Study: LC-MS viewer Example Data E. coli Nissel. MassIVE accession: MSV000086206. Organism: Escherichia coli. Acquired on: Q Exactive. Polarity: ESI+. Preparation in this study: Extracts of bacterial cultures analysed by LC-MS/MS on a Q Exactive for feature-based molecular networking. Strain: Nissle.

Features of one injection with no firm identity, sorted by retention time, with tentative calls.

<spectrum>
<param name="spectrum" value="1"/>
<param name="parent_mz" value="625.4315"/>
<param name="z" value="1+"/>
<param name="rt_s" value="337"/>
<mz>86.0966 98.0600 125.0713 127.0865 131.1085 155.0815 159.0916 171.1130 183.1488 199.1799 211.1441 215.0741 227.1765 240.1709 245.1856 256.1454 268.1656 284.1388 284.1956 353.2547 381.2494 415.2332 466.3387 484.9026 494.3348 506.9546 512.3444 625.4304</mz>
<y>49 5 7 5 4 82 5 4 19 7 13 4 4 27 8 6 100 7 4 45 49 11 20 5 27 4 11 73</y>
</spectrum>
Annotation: Fragments with one fitting formula: 159.0916 C10H11N2+, 155.0815 C7H11N2O2+, 125.0713 C6H9N2O+, 86.0966 C5H12N+. Possible markers: 86.0966 (leucine or isoleucine immonium). No formula scored well. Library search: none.

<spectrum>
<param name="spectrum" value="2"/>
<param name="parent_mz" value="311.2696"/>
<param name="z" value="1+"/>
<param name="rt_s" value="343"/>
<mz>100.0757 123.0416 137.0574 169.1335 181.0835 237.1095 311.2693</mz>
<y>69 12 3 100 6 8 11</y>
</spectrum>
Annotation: Tentative composition C18H35N2O2+.
Peak assignments: 100.0757 C5H10NO+ | 169.1335 C9H17N2O+ | 311.2693 precursor

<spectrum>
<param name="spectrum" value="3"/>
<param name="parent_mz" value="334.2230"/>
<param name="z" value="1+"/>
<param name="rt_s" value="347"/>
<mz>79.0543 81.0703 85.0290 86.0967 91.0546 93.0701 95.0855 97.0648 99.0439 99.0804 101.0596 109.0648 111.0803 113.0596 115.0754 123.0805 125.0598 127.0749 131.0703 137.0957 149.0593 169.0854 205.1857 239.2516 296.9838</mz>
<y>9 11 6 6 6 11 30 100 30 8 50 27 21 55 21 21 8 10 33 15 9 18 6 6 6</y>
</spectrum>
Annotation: Likely formula C16H28O6 ([M+NH4]+, ion C16H32NO6+).
Peak assignments: 79.0543 C6H7+ | 81.0703 C6H9+ | 85.0290 C4H5O2+ | 91.0546 C7H7+ | 93.0701 C7H9+ | 95.0855 C7H11+ | 97.0648 C6H9O+ | 99.0439 C5H7O2+ | 99.0804 C6H11O+ | 101.0596 C5H9O2+ | 109.0648 C7H9O+ | 111.0803 C7H11O+ | 113.0596 C6H9O2+ | 115.0754 C6H11O2+ | 123.0805 C8H11O+ | 125.0598 C7H9O2+ | 127.0749 C7H11O2+ | 131.0703 C6H11O3+ | 137.0957 C9H13O+ | 149.0593 C9H9O2+ | 169.0854 C9H13O3+

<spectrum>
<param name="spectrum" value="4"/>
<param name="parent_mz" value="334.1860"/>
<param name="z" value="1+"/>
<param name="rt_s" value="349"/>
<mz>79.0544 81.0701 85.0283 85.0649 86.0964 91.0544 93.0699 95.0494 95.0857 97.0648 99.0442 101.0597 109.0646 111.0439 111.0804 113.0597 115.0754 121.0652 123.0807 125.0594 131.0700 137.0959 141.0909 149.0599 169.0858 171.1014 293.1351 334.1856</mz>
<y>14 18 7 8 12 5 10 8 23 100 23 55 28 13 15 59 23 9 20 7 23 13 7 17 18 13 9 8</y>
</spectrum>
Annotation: Likely formula C15H24O7 ([M+NH4]+, ion C15H28NO7+).
Peak assignments: 79.0544 C6H7+ | 81.0701 C6H9+ | 85.0283 C4H5O2+ | 85.0649 C5H9O+ | 91.0544 C7H7+ | 93.0699 C7H9+ | 95.0494 C6H7O+ | 95.0857 C7H11+ | 97.0648 C6H9O+ | 99.0442 C5H7O2+ | 101.0597 C5H9O2+ | 109.0646 C7H9O+ | 111.0439 C6H7O2+ | 111.0804 C7H11O+ | 113.0597 C6H9O2+ | 115.0754 C6H11O2+ | 121.0652 C8H9O+ | 123.0807 C8H11O+ | 125.0594 C7H9O2+ | 131.0700 C6H11O3+ | 137.0959 C9H13O+ | 141.0909 C8H13O2+ | 149.0599 C9H9O2+ | 169.0858 C9H13O3+ | 171.1014 C9H15O3+ | 334.1856 precursor
Ranked candidates for C15H24O7 [M+NH4]+: 10% CC1(C)OCC(C2OC(C)(C)OC2C2OC(C)(C)OC2=O)O1 | 90% something else

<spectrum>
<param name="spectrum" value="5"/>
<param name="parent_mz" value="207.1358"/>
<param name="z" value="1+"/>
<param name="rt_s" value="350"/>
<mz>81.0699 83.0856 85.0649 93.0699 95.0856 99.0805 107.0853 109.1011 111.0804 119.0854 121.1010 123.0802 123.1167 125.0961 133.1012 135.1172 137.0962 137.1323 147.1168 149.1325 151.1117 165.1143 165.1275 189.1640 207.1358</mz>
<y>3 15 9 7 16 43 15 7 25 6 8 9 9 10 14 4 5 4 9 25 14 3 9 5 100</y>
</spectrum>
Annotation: Likely formula C11H20O2 ([M+Na]+, ion C11H20NaO2+).
Peak assignments: 81.0699 C6H9+ | 83.0856 C6H11+ | 85.0649 C5H9O+ | 93.0699 C7H9+ | 95.0856 C7H11+ | 99.0805 C6H11O+ | 107.0853 C8H11+ | 109.1011 C8H13+ loss of C3H7NaO2 | 111.0804 C7H11O+ loss of C4H9NaO | 119.0854 C9H11+ loss of C2H9NaO2 | 121.1010 C9H13+ loss of C2H7NaO2 | 123.0802 C8H11O+ loss of C3H9NaO | 123.1167 C9H15+ loss of C2H5NaO2 | 125.0961 C8H13O+ loss of C3H7NaO | 133.1012 C10H13+ loss of CH7NaO2 | 135.1172 C10H15+ loss of CH5NaO2 | 137.0962 C9H13O+ loss of C2H7NaO | 137.1323 C10H17+ loss of CH3NaO2 | 147.1168 C11H15+ loss of H5NaO2 | 149.1325 C11H17+ loss of H3NaO2 | 151.1117 C10H15O+ loss of CH5NaO | 165.1275 C11H17O+ loss of H3NaO | 207.1358 precursor

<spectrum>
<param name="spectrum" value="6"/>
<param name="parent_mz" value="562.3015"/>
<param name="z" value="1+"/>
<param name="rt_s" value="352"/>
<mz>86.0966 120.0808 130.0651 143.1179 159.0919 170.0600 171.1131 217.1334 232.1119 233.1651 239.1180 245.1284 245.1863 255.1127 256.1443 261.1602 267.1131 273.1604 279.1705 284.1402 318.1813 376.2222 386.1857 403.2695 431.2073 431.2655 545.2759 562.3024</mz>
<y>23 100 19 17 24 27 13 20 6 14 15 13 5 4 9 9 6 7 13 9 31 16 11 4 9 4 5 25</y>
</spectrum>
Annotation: Fragments with one fitting formula: 171.1131 C8H15N2O2+, 159.0919 C10H11N2+, 143.1179 C7H15N2O+, 130.0651 C9H8N+, 120.0808 C8H10N+, 86.0966 C5H12N+. Possible markers: 159.0919 (tryptophan immonium), 130.0651 (indole methylene), 120.0808 (phenylalanine immonium). Tentative formulas, best first: C31H40N5O5+ (100% of fragment height). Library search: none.

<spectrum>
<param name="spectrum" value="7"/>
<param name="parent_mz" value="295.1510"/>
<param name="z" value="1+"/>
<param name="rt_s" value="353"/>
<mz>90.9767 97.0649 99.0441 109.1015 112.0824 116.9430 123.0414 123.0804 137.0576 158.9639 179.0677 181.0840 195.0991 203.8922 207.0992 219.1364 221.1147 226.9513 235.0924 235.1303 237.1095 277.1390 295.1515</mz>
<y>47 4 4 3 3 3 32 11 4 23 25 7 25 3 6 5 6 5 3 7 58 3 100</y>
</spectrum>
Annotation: Tentative composition C14H24NaO5+.
Peak assignments: 97.0649 C6H9O+ | 99.0441 C5H7O2+ | 109.1015 C8H13+ | 123.0414 C5H8NaO2+ | 123.0804 C8H11O+ | 137.0576 C6H10NaO2+ | 179.0677 C8H12NaO3+ | 181.0840 C8H14NaO3+ | 195.0991 C9H16NaO3+ | 207.0992 C10H16NaO3+ loss of C4H8O2 | 219.1364 C12H20NaO2+ loss of C2H4O3 | 221.1147 C11H18NaO3+ loss of C3H6O2 | 235.1303 C12H20NaO3+ loss of C2H4O2 | 237.1095 C11H18NaO4+ loss of C3H6O | 295.1515 precursor

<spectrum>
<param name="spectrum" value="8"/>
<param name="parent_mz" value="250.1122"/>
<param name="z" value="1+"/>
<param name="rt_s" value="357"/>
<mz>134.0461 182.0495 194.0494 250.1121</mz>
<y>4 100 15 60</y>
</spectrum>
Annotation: [M+H]+ of C11H15N5S; best candidate, uncertain: N-(3-methylbut-2-enyl)-2-methylsulfanyl-7H-purin-6-amine, CSc1nc(NCC=C(C)C)c2[nH]cnc2n1.
Peak assignments: 182.0495 C6H8N5S+ loss of C5H8 | 194.0494 C7H8N5S+ loss of C4H8 | 250.1121 precursor
Ranked candidates for C11H15N5S [M+H]+: 61% N-(3-methylbut-2-enyl)-2-methylsulfanyl-7H-purin-6-amine, CSc1nc(NCC=C(C)C)c2[nH]cnc2n1 | 39% something else

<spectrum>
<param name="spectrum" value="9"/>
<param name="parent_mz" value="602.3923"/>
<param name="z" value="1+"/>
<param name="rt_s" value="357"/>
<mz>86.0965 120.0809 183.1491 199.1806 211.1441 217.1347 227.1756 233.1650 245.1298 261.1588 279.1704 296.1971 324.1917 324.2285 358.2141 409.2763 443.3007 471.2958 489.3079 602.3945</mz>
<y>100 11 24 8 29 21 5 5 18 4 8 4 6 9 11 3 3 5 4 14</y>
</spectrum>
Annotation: Likely formula C32H51N5O6 ([M+H]+, ion C32H52N5O6+).
Peak assignments: 86.0965 C5H12N+ | 120.0809 C8H10N+ | 183.1491 C10H19N2O+ | 199.1806 C11H23N2O+ | 211.1441 C11H19N2O2+ | 227.1756 C12H23N2O2+ | 233.1650 C14H21N2O+ | 279.1704 C15H23N2O3+ | 324.1917 C16H26N3O4+ | 324.2285 C17H30N3O3+ | 471.2958 C26H39N4O4+ | 602.3945 precursor

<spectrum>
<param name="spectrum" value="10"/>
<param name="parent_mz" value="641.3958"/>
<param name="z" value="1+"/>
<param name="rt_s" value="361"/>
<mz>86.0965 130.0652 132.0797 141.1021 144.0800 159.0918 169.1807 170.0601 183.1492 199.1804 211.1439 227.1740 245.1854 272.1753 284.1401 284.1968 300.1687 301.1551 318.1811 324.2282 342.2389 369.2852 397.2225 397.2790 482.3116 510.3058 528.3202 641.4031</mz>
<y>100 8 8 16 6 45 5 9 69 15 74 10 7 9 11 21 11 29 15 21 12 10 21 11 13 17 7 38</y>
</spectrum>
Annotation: Fragments with one fitting formula: 159.0918 C10H11N2+, 141.1021 C7H13N2O+, 130.0652 C9H8N+, 86.0965 C5H12N+. Possible markers: 159.0918 (tryptophan immonium), 86.0965 (leucine or isoleucine immonium). No formula scored well. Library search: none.

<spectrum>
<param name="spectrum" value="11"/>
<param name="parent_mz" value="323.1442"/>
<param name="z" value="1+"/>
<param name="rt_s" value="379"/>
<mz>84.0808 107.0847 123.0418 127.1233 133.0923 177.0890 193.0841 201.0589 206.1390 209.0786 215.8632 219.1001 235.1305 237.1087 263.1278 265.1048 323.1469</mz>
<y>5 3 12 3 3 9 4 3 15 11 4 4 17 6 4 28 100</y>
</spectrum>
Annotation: Fragments with one fitting formula: 127.1233 C7H15N2+, 84.0808 C5H10N+. Possible markers: 84.0808 (lysine or pipecolate immonium). No formula scored well. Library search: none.

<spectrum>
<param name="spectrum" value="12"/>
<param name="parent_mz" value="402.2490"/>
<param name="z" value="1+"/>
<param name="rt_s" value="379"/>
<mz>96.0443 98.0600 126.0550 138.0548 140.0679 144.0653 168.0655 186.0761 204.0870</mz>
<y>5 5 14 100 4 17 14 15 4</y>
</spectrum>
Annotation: Likely formula C20H35NO7 ([M+H]+, ion C20H36NO7+).
Peak assignments: 96.0443 C5H6NO+ | 98.0600 C5H8NO+ | 126.0550 C6H8NO2+ | 138.0548 C7H8NO2+ | 144.0653 C6H10NO3+ | 168.0655 C8H10NO3+ | 186.0761 C8H12NO4+

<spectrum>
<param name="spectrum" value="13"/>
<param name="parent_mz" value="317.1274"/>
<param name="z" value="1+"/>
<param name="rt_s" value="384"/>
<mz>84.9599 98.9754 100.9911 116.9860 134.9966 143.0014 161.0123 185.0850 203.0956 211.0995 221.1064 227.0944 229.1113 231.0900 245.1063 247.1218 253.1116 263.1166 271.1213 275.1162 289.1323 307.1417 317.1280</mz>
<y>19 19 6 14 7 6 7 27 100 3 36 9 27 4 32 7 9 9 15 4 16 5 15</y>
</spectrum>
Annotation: Reads as calcium adduct ion (CaC13H25O6+).

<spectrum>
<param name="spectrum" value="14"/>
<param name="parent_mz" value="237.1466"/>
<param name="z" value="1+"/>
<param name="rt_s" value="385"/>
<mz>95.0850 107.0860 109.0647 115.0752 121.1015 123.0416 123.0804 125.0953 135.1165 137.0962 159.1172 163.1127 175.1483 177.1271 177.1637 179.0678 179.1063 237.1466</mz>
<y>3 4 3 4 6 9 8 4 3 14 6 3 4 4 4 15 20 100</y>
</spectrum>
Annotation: Composition C12H22NaO3+; not identified further. Another ion of the same compound would help confirm this.
Peak assignments: 95.0850 C7H11+ | 107.0860 C8H11+ | 109.0647 C7H9O+ | 115.0752 C6H11O2+ | 121.1015 C9H13+ | 123.0416 C5H8NaO2+ | 123.0804 C8H11O+ | 125.0953 C8H13O+ | 135.1165 C10H15+ | 137.0962 C9H13O+ | 159.1172 C12H15+ loss of H7NaO3 | 163.1127 C11H15O+ loss of CH7NaO2 | 177.1271 C12H17O+ loss of H5NaO2 | 179.0678 C8H12NaO3+ loss of C4H10 | 237.1466 precursor

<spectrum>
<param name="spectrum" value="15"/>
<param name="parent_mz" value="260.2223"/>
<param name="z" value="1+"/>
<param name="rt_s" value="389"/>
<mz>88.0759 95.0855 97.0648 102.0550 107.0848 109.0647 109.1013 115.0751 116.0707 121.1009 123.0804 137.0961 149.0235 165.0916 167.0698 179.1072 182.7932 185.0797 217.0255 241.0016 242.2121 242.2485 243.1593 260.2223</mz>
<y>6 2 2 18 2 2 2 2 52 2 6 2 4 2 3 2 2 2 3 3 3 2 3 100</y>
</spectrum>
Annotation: Likely CCCCCCCCCCNC(C(=O)O)C(C)O or a close isomer (C14H29NO3, [M+H]+).
Peak assignments: 88.0759 C4H10NO+ | 95.0855 C7H11+ | 102.0550 C4H8NO2+ | 107.0848 C8H11+ | 109.0647 C7H9O+ | 116.0707 C5H10NO2+ | 123.0804 C8H11O+ | 137.0961 C9H13O+ | 242.2121 C14H28NO2+ loss of H2O | 260.2223 precursor
Ranked candidates for C14H29NO3 [M+H]+: 75% CCCCCCCCCCNC(C(=O)O)C(C)O | 25% something else

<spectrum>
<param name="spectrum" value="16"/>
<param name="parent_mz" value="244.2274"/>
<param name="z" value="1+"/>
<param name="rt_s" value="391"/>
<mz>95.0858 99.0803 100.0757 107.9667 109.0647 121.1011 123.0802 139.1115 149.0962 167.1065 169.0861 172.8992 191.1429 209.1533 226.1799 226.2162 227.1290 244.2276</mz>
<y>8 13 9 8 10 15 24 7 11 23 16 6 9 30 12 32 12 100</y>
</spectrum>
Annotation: Likely formula C14H29NO2 ([M+H]+, ion C14H30NO2+).

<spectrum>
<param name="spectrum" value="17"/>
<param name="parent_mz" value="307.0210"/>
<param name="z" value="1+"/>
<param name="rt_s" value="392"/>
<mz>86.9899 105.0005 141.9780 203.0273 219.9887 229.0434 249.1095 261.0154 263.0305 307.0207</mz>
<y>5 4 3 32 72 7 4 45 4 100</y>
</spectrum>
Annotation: [M+H]+ of C13H10N2O3S2; best candidate, uncertain: O=C(O)C1CSC(c2csc(-c3ccccc3O)n2)=N1. Class: Carboxylic acids and derivatives.
Peak assignments: 86.9899 C3H3OS+ | 105.0005 C3H5O2S+ | 141.9780 C5H4NS2+ | 203.0273 C10H7N2OS+ | 219.9887 C10H6NOS2+ loss of C3H5NO2 | 229.0434 C12H9N2OS+ loss of CH2O2S | 261.0154 C12H9N2OS2+ loss of CH2O2 | 263.0305 C12H11N2OS2+ loss of CO2 | 307.0207 precursor
Ranked candidates for C13H10N2O3S2 [M+H]+: 55% O=C(O)C1CSC(c2csc(-c3ccccc3O)n2)=N1 | 6% C=COc1ccc2nc(C3=NC(C(=O)O)CS3)sc2c1 | 3% O=C(O)C1CSC(C=Cc2nc3ccc(O)cc3s2)=N1 | 36% something else

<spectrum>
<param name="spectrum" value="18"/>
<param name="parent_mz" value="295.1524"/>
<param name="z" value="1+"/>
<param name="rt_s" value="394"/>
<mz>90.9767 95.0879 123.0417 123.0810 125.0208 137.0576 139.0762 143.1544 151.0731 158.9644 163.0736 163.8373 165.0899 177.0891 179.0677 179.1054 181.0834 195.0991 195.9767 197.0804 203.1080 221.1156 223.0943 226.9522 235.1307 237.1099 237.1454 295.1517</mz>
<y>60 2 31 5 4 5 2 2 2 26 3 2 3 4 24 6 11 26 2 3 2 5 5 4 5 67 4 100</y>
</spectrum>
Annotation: Tentative composition C14H24NaO5+.
Peak assignments: 123.0417 C5H8NaO2+ | 123.0810 C8H11O+ | 125.0208 C4H6NaO3+ | 137.0576 C6H10NaO2+ | 163.0736 C8H12NaO2+ | 177.0891 C9H14NaO2+ | 179.0677 C8H12NaO3+ | 181.0834 C8H14NaO3+ | 195.0991 C9H16NaO3+ | 197.0804 C10H13O4+ loss of C4H11NaO | 221.1156 C11H18NaO3+ loss of C3H6O2 | 223.0943 C10H16NaO4+ loss of C4H8O | 235.1307 C12H20NaO3+ loss of C2H4O2 | 237.1099 C11H18NaO4+ loss of C3H6O | 237.1454 C12H22NaO3+ loss of C2H2O2 | 295.1517 precursor

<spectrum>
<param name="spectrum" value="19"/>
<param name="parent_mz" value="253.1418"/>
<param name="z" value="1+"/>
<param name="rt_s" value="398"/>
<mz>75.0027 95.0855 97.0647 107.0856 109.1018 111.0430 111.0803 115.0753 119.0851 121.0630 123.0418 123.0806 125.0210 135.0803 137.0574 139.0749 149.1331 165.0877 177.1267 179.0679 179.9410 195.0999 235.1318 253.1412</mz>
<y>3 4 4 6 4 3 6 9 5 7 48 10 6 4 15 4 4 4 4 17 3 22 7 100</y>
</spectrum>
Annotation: Likely formula C12H22O4 ([M+Na]+, ion C12H22NaO4+).
Peak assignments: 95.0855 C7H11+ | 97.0647 C6H9O+ | 107.0856 C8H11+ | 109.1018 C8H13+ | 111.0803 C7H11O+ | 115.0753 C6H11O2+ | 119.0851 C9H11+ | 121.0630 C6H10NaO+ | 123.0418 C5H8NaO2+ | 123.0806 C8H11O+ | 125.0210 C4H6NaO3+ | 135.0803 C9H11O+ | 137.0574 C6H10NaO2+ | 139.0749 C8H11O2+ | 149.1331 C11H17+ | 165.0877 C8H14NaO2+ loss of C4H8O2 | 177.1267 C12H17O+ loss of H5NaO3 | 179.0679 C8H12NaO3+ loss of C4H10O | 195.0999 C9H16NaO3+ loss of C3H6O | 253.1412 precursor
